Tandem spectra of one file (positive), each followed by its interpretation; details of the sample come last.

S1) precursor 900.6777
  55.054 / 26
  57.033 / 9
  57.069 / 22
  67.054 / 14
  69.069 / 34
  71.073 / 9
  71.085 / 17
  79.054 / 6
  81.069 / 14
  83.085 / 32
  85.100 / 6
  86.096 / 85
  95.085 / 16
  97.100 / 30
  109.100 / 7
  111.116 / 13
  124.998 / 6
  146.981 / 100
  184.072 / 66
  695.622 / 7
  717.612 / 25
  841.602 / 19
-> Likely the lipid PC O-44:5 (C52H96NO7P, [M+Na]+). This ion alone may not settle the call. Retention 809 s.
Assigned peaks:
55.054 C4H7+
57.033 C3H5O+
57.069 C4H9+
67.054 C5H7+
69.069 C5H9+
71.085 C5H11+
79.054 C6H7+
81.069 C6H9+
83.085 C6H11+
85.100 C6H13+
86.096 C5H12N+
95.085 C7H11+
97.100 C7H13+
109.100 C8H13+
111.116 C8H15+
146.981 C2H5NaO4P+
841.602 C49H87NaO7P+ (loss of C3H9N)

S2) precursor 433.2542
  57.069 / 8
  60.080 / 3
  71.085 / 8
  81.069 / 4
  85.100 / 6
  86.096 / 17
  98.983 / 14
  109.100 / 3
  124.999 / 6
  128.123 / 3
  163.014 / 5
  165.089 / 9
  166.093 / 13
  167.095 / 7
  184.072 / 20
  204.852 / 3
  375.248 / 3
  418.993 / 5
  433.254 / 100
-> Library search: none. No confident formula. Low-mass fragments fit 109.100 C8H13+, 86.096 C5H12N+, 85.100 C6H13+, 81.069 C6H9+, 71.085 C5H11+, 60.080 C3H10N+, 57.069 C4H9+. Retention 788 s.

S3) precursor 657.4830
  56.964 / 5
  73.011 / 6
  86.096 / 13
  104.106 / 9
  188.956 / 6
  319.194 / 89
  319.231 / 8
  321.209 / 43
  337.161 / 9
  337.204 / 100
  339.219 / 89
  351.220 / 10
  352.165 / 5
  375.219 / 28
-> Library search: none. No confident formula. Low-mass fragments fit 104.106 C5H14NO+, 86.096 C5H12N+. Retention 809 s.

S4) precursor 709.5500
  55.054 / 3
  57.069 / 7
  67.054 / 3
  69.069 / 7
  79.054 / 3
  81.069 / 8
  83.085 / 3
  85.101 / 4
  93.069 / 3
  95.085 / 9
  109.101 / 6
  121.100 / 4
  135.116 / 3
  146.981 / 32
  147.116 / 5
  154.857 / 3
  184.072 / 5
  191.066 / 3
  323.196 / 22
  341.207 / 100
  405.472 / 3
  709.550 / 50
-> A weak lead: CE 20:5;O, C47H74O3, [M+Na]+. Retention 813 s.
Assigned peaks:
57.069 C4H9+
69.069 C5H9+
81.069 C6H9+
95.085 C7H11+
109.101 C8H13+
121.100 C9H13+
147.116 C11H15+
323.196 C20H28NaO2+
709.550 C47H74NaO3+ precursor

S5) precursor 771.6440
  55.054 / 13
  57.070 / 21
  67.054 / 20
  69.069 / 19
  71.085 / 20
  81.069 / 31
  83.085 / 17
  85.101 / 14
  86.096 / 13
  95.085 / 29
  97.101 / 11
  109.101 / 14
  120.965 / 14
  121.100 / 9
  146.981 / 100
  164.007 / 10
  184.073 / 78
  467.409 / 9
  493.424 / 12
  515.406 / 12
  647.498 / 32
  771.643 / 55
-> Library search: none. No confident formula. Low-mass fragments fit 121.100 C9H13+, 109.101 C8H13+, 97.101 C7H13+, 95.085 C7H11+, 86.096 C5H12N+, 85.101 C6H13+, 83.085 C6H11+, 81.069 C6H9+, 71.085 C5H11+, 69.069 C5H9+, 67.054 C5H7+, 57.070 C4H9+, 55.054 C4H7+. Retention 810 s.

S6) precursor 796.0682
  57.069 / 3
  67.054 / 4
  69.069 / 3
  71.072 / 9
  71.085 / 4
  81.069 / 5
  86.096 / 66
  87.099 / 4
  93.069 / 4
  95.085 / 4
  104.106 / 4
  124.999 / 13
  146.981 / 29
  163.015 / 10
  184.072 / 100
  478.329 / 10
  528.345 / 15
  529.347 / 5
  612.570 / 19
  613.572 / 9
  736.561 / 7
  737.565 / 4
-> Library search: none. No confident formula. Low-mass fragments fit 86.096 C5H12N+, 81.069 C6H9+. Retention 823 s.

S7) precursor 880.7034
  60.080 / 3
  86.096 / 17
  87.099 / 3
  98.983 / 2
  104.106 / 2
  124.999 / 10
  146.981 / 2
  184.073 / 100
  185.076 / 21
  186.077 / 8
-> Likely the lipid PC O-44:5 (C52H96NO7P, [M+H]+). What was isolated is the M+2 isotope of that ion. Retention 809 s.

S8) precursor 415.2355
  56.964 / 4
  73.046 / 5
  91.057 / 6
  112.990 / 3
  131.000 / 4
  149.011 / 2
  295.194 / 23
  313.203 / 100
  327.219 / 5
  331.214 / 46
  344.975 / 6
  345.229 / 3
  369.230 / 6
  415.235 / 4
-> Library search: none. Candidate ion formulas, none certain: C19H35N4O4S+ (81% of fragment height). Retention 817 s.

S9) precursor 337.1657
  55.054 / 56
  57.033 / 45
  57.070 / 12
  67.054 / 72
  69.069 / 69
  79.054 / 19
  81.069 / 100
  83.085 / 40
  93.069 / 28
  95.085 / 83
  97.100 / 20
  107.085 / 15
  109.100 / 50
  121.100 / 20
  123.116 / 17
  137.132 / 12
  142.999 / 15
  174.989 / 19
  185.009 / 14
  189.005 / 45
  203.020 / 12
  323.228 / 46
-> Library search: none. Candidate ion formulas, none certain: C15H29O6S+ (85% of fragment height). Low-mass fragments fit 137.132 C10H17+, 123.116 C9H15+, 121.100 C9H13+, 109.100 C8H13+, 107.085 C8H11+, 97.100 C7H13+, 95.085 C7H11+, 93.069 C7H9+, 83.085 C6H11+, 81.069 C6H9+, 79.054 C6H7+, 69.069 C5H9+, 67.054 C5H7+, 57.070 C4H9+, 57.033 C3H5O+, 55.054 C4H7+. Retention 800 s.

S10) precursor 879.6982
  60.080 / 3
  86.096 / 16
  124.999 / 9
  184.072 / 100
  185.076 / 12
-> Lipid PC O-44:5 (C52H96NO7P, [M+H]+); chains and positions are not fixed. What was isolated is the M+1 isotope of that ion. Retention 820 s.

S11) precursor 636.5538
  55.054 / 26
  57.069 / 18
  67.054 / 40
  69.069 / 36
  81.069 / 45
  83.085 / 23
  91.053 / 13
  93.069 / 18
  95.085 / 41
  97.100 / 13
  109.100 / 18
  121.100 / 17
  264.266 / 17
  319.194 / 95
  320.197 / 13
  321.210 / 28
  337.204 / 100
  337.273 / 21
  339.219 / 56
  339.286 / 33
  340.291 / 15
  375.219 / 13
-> Tentative composition C39H74NO5+. Retention 812 s.
Assigned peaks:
55.054 C4H7+
57.069 C4H9+
67.054 C5H7+
69.069 C5H9+
81.069 C6H9+
83.085 C6H11+
91.053 C7H7+
93.069 C7H9+
95.085 C7H11+
97.100 C7H13+
109.100 C8H13+
121.100 C9H13+
264.266 C18H34N+
337.273 C24H35N+•
339.286 C21H39O3+

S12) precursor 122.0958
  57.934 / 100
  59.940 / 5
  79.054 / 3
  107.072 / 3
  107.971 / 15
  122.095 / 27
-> Tentative composition C8H12N+. Much of the strong signal is not assigned to this ion. Retention 828 s.

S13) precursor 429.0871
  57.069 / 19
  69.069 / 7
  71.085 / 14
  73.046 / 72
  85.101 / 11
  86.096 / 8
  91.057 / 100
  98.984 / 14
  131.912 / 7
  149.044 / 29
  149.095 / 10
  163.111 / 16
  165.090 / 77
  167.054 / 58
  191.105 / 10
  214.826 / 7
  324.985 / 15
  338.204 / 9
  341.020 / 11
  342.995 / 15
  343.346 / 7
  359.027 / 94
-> Likely siloxane background ion. Retention 799 s.

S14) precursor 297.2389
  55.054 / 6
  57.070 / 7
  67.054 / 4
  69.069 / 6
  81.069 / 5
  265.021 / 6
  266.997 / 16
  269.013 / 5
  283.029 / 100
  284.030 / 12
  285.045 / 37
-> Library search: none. No confident formula. Low-mass fragments fit 69.069 C5H9+, 57.070 C4H9+, 55.054 C4H7+. Retention 805 s.

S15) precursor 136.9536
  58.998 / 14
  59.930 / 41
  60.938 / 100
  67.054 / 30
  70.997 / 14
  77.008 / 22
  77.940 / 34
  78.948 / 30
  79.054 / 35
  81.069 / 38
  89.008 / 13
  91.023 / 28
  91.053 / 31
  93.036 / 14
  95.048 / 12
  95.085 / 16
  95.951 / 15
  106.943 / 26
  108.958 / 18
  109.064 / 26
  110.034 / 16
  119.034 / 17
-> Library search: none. No confident formula. Precursor loses CO to 108.958, CH2O to 106.943. Retention 806 s.

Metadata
Instrument: Orbitrap Fusion Lumos
This injection: method: C18 HSS T3, positive mode; run type: blank
Data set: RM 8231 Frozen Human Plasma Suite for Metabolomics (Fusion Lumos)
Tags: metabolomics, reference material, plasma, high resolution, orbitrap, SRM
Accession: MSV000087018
